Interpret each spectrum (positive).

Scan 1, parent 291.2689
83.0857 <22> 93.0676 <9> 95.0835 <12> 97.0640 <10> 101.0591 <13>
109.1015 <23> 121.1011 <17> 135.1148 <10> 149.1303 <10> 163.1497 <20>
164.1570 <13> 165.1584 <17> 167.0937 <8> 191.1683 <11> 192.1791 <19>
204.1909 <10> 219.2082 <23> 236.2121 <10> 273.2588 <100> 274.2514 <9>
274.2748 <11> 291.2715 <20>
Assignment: Likely formula C20H34O ([M+H]+, ion C20H35O+). Retention time: 5.3 min.
Peaks: 83.0857 C6H11+ | 97.0640 C6H9O+ | 109.1015 C8H13+ | 121.1011 C9H13+ | 273.2588 C20H33+ loss of H2O

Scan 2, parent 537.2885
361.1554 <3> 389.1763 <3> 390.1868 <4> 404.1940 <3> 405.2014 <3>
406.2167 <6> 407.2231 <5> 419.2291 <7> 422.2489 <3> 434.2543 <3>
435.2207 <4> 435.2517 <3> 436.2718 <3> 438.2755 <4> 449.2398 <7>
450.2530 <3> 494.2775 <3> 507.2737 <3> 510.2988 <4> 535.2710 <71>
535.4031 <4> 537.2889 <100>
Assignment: Composition C33H37N4O3+; not identified further. This scan alone may not settle the call. Retention time: 6.9 min.

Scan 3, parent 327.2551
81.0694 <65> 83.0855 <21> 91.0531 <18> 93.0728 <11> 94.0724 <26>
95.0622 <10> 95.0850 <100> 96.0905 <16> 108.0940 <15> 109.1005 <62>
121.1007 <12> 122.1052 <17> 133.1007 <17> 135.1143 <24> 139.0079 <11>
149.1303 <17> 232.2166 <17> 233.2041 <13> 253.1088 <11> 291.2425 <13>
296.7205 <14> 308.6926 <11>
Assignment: Best ion formula, uncertain: C19H35O4+. Retention time: 4.7 min.
Peaks: 81.0694 C6H9+ | 83.0855 C6H11+ | 91.0531 C7H7+ | 95.0850 C7H11+ | 109.1005 C8H13+ | 121.1007 C9H13+ | 133.1007 C10H13+

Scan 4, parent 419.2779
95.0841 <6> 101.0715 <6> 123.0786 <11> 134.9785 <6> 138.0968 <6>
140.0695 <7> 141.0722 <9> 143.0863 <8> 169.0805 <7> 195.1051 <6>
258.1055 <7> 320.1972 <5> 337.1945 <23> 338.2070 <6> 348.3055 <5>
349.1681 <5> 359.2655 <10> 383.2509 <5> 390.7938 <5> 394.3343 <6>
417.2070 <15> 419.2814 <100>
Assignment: Small ions: 143.0863 C11H11+, 101.0715 C4H9N2O+. Retention time: 6.5 min.

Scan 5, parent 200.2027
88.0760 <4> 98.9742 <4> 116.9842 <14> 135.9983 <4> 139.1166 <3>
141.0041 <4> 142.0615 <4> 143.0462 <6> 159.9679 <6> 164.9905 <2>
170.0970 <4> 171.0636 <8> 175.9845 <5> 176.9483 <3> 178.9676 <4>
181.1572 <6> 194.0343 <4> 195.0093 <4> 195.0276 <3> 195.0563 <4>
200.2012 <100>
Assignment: Small ions: 88.0760 C4H10NO+. Retention time: 4.4 min.

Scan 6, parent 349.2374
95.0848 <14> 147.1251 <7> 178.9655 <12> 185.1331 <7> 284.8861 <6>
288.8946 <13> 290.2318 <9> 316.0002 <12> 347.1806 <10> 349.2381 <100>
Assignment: Best ion formula, uncertain: C21H33O4+. Retention time: 4.6 min.

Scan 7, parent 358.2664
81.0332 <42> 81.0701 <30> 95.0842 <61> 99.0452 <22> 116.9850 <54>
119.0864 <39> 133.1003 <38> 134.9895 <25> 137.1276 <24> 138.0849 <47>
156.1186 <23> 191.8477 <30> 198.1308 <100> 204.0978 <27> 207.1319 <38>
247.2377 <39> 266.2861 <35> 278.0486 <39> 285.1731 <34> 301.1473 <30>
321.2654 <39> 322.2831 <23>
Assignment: Small ions: 119.0864 C9H11+, 81.0701 C6H9+. Retention time: 5.9 min.

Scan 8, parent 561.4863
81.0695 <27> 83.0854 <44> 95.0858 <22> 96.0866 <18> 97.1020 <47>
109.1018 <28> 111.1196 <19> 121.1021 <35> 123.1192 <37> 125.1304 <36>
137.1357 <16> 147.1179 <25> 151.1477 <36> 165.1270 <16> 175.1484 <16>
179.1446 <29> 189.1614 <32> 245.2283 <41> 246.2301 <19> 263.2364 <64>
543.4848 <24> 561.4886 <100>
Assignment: Best ion formula, uncertain: C36H65O4+. Another ion of the same compound would help confirm this. Retention time: 6.5 min.

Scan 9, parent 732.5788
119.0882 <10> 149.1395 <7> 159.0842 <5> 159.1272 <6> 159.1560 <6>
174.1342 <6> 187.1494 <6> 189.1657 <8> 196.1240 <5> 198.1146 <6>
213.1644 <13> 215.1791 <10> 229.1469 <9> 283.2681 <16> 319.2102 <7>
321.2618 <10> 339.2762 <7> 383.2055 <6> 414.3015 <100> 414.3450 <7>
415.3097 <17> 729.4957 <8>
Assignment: Best ion formula, uncertain: C44H78NO7+. Retention time: 7.9 min.
Peaks: 213.1644 C16H21+ | 215.1791 C16H23+ | 319.2102 C16H31O6+ | 321.2618 C17H37O5+ | 383.2055 C20H31O7+ | 414.3015 C26H40NO3+ | 415.3097 C26H41NO3+•

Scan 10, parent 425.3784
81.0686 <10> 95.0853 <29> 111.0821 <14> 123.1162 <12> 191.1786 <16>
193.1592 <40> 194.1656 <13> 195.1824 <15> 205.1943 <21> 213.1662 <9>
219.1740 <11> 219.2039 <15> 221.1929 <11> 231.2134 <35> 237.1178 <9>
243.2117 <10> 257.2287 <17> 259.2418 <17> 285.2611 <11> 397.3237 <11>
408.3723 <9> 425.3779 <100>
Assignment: Best ion formula, uncertain: C30H49O+. Retention time: 8.3 min.

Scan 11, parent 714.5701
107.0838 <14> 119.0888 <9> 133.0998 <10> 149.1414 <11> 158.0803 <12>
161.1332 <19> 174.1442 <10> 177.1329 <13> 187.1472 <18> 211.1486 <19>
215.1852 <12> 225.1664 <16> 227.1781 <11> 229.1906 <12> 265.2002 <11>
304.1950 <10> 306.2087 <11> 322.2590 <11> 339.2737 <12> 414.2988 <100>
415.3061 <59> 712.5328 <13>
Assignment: Likely formula C44H75NO6 ([M+H]+, ion C44H76NO6+). Likely class: Steroids and steroid derivatives. This scan alone may not settle the call. Retention time: 9.2 min.
Peaks: 158.0803 C7H12NO3+ | 161.1332 C12H17+ | 187.1472 C14H19+ | 211.1486 C16H19+ | 227.1781 C17H23+ | 265.2002 C13H29O5+ | 322.2590 C16H36NO5+ | 414.2988 C26H40NO3+ | 415.3061 C23H43O6+
Structure candidates for C44H75NO6 [M+H]+, most likely first: CCCCCCCCC=CCCCCCCCC(=O)OC1CCC2(C)C(CCC3C2CC(O)C2(C)C(C(C)CCC(=O)NCC(=O)O)CCC32)C1 (in silico) (0.12) | something else (0.88)

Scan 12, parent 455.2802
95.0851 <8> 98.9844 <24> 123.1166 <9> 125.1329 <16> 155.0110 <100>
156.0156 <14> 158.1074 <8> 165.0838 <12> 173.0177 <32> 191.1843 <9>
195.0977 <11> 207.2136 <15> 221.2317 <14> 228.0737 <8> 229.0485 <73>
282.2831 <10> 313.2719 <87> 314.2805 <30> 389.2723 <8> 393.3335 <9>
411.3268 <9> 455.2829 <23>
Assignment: Small ions: 125.1329 C9H17+, 123.1166 C9H15+, 95.0851 C7H11+. Retention time: 4.6 min.
